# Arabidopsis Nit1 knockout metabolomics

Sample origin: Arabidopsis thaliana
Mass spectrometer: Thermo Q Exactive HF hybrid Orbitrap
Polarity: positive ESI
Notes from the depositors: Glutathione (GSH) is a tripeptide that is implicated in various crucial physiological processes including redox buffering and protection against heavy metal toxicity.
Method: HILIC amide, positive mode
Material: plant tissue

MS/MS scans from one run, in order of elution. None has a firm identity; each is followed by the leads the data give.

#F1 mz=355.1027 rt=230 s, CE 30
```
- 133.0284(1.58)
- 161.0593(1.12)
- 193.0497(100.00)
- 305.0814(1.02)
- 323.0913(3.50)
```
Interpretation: C16H19O9+; most likely C16H18O9 as [M+H]+. No structure assigned. Likely class: Coumarins and derivatives. (p = 0.99).
Candidates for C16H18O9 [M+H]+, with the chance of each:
  Scopolin, COc1cc2ccc(=O)oc2cc1OC1OC(CO)C(O)C(O)C1O, p=30%
  Magnolioside, COc1cc2oc(=O)ccc2cc1OC1OC(CO)C(O)C(O)C1O, p=10%
  something else, p=60%
Peak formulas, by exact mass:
  193.0497 = C10H9O4+

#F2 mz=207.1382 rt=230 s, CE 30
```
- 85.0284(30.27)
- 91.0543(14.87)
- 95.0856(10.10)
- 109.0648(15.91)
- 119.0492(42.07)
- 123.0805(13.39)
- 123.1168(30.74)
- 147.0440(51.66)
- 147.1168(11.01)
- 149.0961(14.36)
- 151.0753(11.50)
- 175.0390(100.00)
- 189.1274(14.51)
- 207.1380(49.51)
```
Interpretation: Ion formula C13H19O2+; adduct and structure open. (p = 0.98).
Candidates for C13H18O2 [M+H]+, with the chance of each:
  3,5,5-trimethyl-4-[(E)-3-oxobut-1-enyl]cyclohex-2-en-1-one, CC(=O)C=CC1C(C)=CC(=O)CC1(C)C, p=8%
  4-Oxo-b-ionone, CC(=O)C=CC1=C(C)C(=O)CCC1(C)C, p=3%
  something else, p=89%
Peak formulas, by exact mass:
  207.1380 = C13H19O2+ precursor
  189.1274 = C13H17O+ (loss of H2O)
  151.0753 = C9H11O2+ (loss of C4H8)
  149.0961 = C10H13O+ (loss of C3H6O)
  147.1168 = C11H15+ (loss of C2H4O2)
  123.1168 = C9H15+ (loss of C4H4O2)
  123.0805 = C8H11O+ (loss of C5H8O)
  119.0492 = C8H7O+ (loss of C5H12O)
  109.0648 = C7H9O+ (loss of C6H10O)
  95.0856 = C7H11+
  91.0543 = C7H7+
  85.0284 = C4H5O2+

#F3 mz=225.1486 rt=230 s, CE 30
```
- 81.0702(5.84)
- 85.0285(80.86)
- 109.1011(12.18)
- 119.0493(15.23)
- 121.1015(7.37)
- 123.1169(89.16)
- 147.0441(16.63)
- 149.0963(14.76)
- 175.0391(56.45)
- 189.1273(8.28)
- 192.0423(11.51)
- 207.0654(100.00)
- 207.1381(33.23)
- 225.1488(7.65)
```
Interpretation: C13H21O3+; most likely C13H20O3 as [M+H]+. No structure assigned. (p = 0.92).
Peak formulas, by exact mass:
  225.1488 = C13H21O3+ precursor
  207.1381 = C13H19O2+ (loss of H2O)
  189.1273 = C13H17O+ (loss of 2 H2O)
  149.0963 = C10H13O+ (loss of C3H8O2)
  123.1169 = C9H15+
  121.1015 = C9H13+
  119.0493 = C8H7O+
  109.1011 = C8H13+
  85.0285 = C4H5O2+
  81.0702 = C6H9+

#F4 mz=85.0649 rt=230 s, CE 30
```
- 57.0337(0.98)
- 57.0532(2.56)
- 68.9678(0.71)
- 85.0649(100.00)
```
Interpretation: Best ion formula, uncertain: C5H9O+. May be an in-source fragment.

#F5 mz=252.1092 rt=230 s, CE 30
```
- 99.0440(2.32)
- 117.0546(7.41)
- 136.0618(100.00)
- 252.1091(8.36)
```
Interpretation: Tentatively Deoxyadenosine, Nc1ncnc2c1ncn2C1CC(O)C(CO)O1 (C10H13N5O3, [M+H]+). (p = 0.56).
Candidates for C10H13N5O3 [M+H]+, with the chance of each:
  Deoxyadenosine, Nc1ncnc2c1ncn2C1CC(O)C(CO)O1, p=56%
  5'-deoxyadenosine, CC1OC(n2cnc3c(N)ncnc32)C(O)C1O, p=5%
  something else, p=39%
Peak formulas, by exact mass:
  252.1091 = C10H14N5O3+ precursor
  136.0618 = C5H6N5+
  117.0546 = C5H9O3+

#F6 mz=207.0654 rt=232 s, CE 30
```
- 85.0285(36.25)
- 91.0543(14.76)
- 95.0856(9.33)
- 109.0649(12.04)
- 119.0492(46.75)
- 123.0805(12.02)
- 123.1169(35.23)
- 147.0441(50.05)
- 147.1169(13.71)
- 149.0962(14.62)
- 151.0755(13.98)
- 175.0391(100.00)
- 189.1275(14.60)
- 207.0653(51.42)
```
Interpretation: [M+H-H2O]+ of C11H12O5, probably Sinapic acid, COc1cc(C=CC(=O)O)cc(OC)c1O. Likely class: Cinnamic acids and derivatives. (p = 0.77) The spectrum may be mixed.
Candidates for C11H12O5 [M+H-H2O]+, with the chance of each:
  Sinapic acid, COc1cc(C=CC(=O)O)cc(OC)c1O, p=77%
  something else, p=23%
Peak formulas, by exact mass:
  207.0653 = C11H11O4+ precursor
  175.0391 = C10H7O3+ (loss of CH4O)
  151.0755 = C9H11O2+ (loss of C2O2)
  147.0441 = C9H7O2+ coumaroyl acylium
  123.0805 = C8H11O+ (loss of C3O3)
  119.0492 = C8H7O+ (loss of C3H4O3)
  109.0649 = C7H9O+ (loss of C4H2O3)
  91.0543 = C7H7+ benzyl/tropylium
  85.0285 = C4H5O2+

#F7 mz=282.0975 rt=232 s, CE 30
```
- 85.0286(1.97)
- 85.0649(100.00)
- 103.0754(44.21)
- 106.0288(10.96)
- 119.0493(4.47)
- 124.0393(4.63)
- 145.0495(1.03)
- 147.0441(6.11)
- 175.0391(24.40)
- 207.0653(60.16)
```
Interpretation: Tentatively COc1cc(C=CC(=O)NCC(=O)O)cc(OC)c1O or a related isomer (C13H15NO6, [M+H]+). (p = 0.51) The spectrum may be mixed.
Candidates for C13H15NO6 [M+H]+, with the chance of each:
  COc1cc(C=CC(=O)NCC(=O)O)cc(OC)c1O, p=41%
  COc1cc(C=CC(=O)O)cc(OC)c1OC(=O)CN (in silico), p=7%
  something else, p=52%
Peak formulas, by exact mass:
  207.0653 = C11H11O4+ (loss of C2H5NO2)
  175.0391 = C10H7O3+
  147.0441 = C9H7O2+
  124.0393 = C6H6NO2+
  119.0493 = C8H7O+
  106.0288 = C6H4NO+
  103.0754 = C5H11O2+
  85.0649 = C5H9O+

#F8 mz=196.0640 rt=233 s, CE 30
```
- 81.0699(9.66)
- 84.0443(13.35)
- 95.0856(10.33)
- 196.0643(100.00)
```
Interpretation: [M+H]+ of C6H13NO4S, probably MES, O=S(=O)(O)CCN1CCOCC1. This scan alone may not settle the call. (p = 0.88) The spectrum may be mixed.
Candidates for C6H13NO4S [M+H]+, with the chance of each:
  MES, O=S(=O)(O)CCN1CCOCC1, p=88%
  something else, p=12%
Peak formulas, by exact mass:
  196.0643 = C6H14NO4S+ precursor
  84.0443 = C4H6NO+
  81.0699 = C6H9+

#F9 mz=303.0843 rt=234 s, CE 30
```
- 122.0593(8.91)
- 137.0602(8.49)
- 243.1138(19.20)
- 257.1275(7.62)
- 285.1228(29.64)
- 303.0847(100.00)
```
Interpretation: Ion formula C11H20KO7+; adduct and structure open. This ion alone may not settle the call.

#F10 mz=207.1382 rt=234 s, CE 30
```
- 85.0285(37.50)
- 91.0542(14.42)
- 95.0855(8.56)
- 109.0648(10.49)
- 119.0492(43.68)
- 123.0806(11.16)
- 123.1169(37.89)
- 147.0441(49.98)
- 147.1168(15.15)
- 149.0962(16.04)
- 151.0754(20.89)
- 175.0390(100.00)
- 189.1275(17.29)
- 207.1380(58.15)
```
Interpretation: C13H19O2+; most likely C13H18O2 as [M+H]+. No structure assigned. (p = 0.72).
Candidates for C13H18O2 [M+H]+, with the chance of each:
  CC1=CCC2(O1)C(C)=CC(=O)CC2(C)C, p=8%
  3,5,5-trimethyl-4-[(E)-3-oxobut-1-enyl]cyclohex-2-en-1-one, CC(=O)C=CC1C(C)=CC(=O)CC1(C)C, p=8%
  CC1=CC2=CCC(C)(C)C2(O)CC(=O)C1, p=4%
  something else, p=80%
Peak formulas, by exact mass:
  207.1380 = C13H19O2+ precursor
  189.1275 = C13H17O+ (loss of H2O)
  151.0754 = C9H11O2+ (loss of C4H8)
  149.0962 = C10H13O+ (loss of C3H6O)
  147.1168 = C11H15+ (loss of C2H4O2)
  123.1169 = C9H15+ (loss of C4H4O2)
  123.0806 = C8H11O+ (loss of C5H8O)
  119.0492 = C8H7O+ (loss of C5H12O)
  109.0648 = C7H9O+ (loss of C6H10O)
  95.0855 = C7H11+
  91.0542 = C7H7+
  85.0285 = C4H5O2+

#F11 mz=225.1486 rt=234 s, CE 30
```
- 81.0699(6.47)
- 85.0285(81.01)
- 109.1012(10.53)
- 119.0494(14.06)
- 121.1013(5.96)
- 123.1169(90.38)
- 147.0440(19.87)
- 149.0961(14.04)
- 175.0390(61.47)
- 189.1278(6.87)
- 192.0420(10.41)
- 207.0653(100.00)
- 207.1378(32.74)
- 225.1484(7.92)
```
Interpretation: C13H21O3+; most likely C13H20O3 as [M+H]+. No structure assigned. (p = 0.92).
Peak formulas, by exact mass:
  225.1484 = C13H21O3+ precursor
  207.1378 = C13H19O2+ (loss of H2O)
  189.1278 = C13H17O+ (loss of 2 H2O)
  149.0961 = C10H13O+ (loss of C3H8O2)
  123.1169 = C9H15+
  121.1013 = C9H13+
  119.0494 = C8H7O+
  109.1012 = C8H13+
  85.0285 = C4H5O2+
  81.0699 = C6H9+

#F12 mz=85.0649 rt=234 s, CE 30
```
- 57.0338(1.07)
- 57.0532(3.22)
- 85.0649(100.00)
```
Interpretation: Best ion formula, uncertain: C5H9O+. May be an in-source fragment.

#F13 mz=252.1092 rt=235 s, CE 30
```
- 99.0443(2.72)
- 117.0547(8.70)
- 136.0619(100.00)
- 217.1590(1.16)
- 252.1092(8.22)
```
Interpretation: Tentatively Deoxyadenosine, Nc1ncnc2c1ncn2C1CC(O)C(CO)O1 (C10H13N5O3, [M+H]+). (p = 0.56).
Candidates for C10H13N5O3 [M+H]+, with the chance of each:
  Deoxyadenosine, Nc1ncnc2c1ncn2C1CC(O)C(CO)O1, p=56%
  5'-deoxyadenosine, CC1OC(n2cnc3c(N)ncnc32)C(O)C1O, p=5%
  something else, p=39%
Peak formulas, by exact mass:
  252.1092 = C10H14N5O3+ precursor
  136.0619 = C5H6N5+
  117.0547 = C5H9O3+

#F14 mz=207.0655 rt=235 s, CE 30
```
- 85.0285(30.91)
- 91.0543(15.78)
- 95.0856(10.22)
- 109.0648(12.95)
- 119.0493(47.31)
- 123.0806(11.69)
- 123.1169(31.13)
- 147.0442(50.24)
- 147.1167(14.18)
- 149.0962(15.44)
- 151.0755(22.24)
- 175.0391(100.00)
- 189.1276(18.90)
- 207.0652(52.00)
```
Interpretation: [M+H-H2O]+ of C11H12O5, probably Sinapic acid, COc1cc(C=CC(=O)O)cc(OC)c1O. Likely class: Cinnamic acids and derivatives. (p = 0.77) The spectrum may be mixed.
Candidates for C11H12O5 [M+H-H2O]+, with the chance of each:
  Sinapic acid, COc1cc(C=CC(=O)O)cc(OC)c1O, p=77%
  something else, p=23%
Peak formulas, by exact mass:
  207.0652 = C11H11O4+ precursor
  175.0391 = C10H7O3+ (loss of CH4O)
  151.0755 = C9H11O2+ (loss of C2O2)
  147.0442 = C9H7O2+ coumaroyl acylium
  123.0806 = C8H11O+ (loss of C3O3)
  119.0493 = C8H7O+ (loss of C3H4O3)
  109.0648 = C7H9O+ (loss of C4H2O3)
  91.0543 = C7H7+ benzyl/tropylium
  85.0285 = C4H5O2+

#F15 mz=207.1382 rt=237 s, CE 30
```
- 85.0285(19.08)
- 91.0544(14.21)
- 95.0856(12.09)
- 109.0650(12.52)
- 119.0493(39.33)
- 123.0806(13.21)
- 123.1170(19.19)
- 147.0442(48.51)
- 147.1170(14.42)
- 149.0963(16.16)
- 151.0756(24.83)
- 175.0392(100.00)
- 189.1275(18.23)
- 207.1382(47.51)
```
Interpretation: Ion formula C13H19O2+; adduct and structure open. (p = 0.98).
Candidates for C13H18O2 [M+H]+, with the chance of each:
  3,5,5-trimethyl-4-[(E)-3-oxobut-1-enyl]cyclohex-2-en-1-one, CC(=O)C=CC1C(C)=CC(=O)CC1(C)C, p=8%
  4-Oxo-b-ionone, CC(=O)C=CC1=C(C)C(=O)CCC1(C)C, p=3%
  something else, p=89%
Peak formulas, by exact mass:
  207.1382 = C13H19O2+ precursor
  189.1275 = C13H17O+ (loss of H2O)
  151.0756 = C9H11O2+ (loss of C4H8)
  149.0963 = C10H13O+ (loss of C3H6O)
  147.1170 = C11H15+ (loss of C2H4O2)
  123.1170 = C9H15+ (loss of C4H4O2)
  123.0806 = C8H11O+ (loss of C5H8O)
  119.0493 = C8H7O+ (loss of C5H12O)
  109.0650 = C7H9O+ (loss of C6H10O)
  95.0856 = C7H11+
  91.0544 = C7H7+
  85.0285 = C4H5O2+
